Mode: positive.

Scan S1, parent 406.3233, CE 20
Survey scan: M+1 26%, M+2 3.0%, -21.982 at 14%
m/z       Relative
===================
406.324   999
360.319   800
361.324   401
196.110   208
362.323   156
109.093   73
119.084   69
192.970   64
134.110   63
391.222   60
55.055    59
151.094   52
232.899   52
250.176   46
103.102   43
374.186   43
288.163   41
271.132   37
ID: Best ion formula, uncertain: C23H45NNaO3+. This ion alone may not settle the call. (p = 0.54). RT = 18.7 min.
Assigned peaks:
  55.055 C4H7+
  250.176 C13H25NNaO2+
  360.319 C22H43NNaO+ (loss of CH2O2)
  406.324 C23H45NNaO3+ precursor

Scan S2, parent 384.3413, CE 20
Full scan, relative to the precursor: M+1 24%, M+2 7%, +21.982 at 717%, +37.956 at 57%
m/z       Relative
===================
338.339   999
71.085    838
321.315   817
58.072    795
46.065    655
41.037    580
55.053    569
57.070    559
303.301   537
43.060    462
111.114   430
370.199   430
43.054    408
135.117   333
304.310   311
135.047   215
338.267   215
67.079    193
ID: Best ion formula, uncertain: C23H46NO3+. This scan alone may not settle the call. (p = 0.85). RT = 18.7 min.
Assigned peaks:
  41.037 C3H5+
  43.054 C3H7+
  46.065 C2H8N+
  55.053 C4H7+
  57.070 C4H9+
  71.085 C5H11+
  135.117 C10H15+
  303.301 C22H39+ (loss of CH7NO3)
  321.315 C22H41O+ (loss of CH5NO2)
  338.339 C22H44NO+ (loss of CH2O2)

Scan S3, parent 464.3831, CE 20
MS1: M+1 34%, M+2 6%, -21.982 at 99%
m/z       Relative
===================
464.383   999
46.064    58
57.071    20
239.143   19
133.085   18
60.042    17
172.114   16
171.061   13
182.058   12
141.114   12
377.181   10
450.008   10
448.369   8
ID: Fragments with one fitting formula: 57.071 C4H9+, 46.064 C2H8N+. No formula scored well. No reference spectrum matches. RT = 18.7 min

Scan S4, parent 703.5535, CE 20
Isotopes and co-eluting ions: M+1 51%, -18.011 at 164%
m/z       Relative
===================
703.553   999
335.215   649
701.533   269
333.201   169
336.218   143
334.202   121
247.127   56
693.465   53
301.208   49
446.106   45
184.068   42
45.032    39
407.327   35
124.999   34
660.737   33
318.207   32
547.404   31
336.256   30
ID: Ion C45H76NaO4+, likely [M+Na]+ of C45H76O4; structure open. (p = 0.72). RT = 18.7 min.
Assigned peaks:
  45.032 C2H5O+
  247.127 C13H20NaO3+
  335.215 C18H32NaO4+
  547.404 C35H56NaO3+
  703.553 C45H76NaO4+ precursor

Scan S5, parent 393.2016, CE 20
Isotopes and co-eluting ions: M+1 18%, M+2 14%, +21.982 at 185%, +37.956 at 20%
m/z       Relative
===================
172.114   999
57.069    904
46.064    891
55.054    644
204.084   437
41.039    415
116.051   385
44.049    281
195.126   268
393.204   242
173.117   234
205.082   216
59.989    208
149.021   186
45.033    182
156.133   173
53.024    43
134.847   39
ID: Best ion formula, uncertain: C18H37N2OS3+. (p = 0.53). RT = 18.7 min.
Assigned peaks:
  41.039 C3H5+
  44.049 C2H6N+
  45.033 C2H5O+
  46.064 C2H8N+
  55.054 C4H7+
  57.069 C4H9+
  59.989 CH2NS+
  149.021 C4H9N2S2+
  172.114 C9H18NS+
  205.082 C8H17N2S2+
  393.204 C18H37N2OS3+ precursor

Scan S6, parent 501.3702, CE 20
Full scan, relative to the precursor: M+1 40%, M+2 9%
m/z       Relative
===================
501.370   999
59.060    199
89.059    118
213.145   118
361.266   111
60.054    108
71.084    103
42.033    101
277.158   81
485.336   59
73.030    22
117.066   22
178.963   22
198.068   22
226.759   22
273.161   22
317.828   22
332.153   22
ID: Fragments with one fitting formula: 89.059 C4H9O2+, 73.030 C3H5O2+, 71.084 C5H11+, 59.060 C2H7N2+, 42.033 C2H4N+. Often a marker: 89.059 (polyethylene glycol unit); isomers are possible. No formula scored well. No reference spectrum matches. RT = 18.7 min

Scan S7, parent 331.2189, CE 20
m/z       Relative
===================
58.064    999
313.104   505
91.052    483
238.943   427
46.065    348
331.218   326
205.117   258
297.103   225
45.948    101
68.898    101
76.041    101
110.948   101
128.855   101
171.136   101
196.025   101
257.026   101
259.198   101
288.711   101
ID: Fragments with one fitting formula: 76.041 C2H6NO2+, 58.064 C3H8N+, 46.065 C2H8N+. No formula scored well. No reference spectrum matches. RT = 18.7 min

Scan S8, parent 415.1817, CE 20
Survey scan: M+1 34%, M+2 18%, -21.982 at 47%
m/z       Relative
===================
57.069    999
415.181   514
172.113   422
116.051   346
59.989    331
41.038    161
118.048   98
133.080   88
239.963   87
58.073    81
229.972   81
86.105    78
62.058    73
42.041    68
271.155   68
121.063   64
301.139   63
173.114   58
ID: Fragments with one fitting formula: 118.048 C4H8NO3+, 62.058 C2H8NO+, 57.069 C4H9+, 41.038 C3H5+. No formula scored well. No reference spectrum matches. RT = 18.7 min

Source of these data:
Sample origin: Homo sapiens
Instrument: Bruker TIMS tof MS
Extract: FASP filtrate
Material: urine
Run details: chromatography: Reversed phase; Bruker Intensity Solo 1.8 C18-2 (2.1 × 100 mm 1.8 μm 90 Å); factor: Metabolite peak Area; sample source: Urine
Title: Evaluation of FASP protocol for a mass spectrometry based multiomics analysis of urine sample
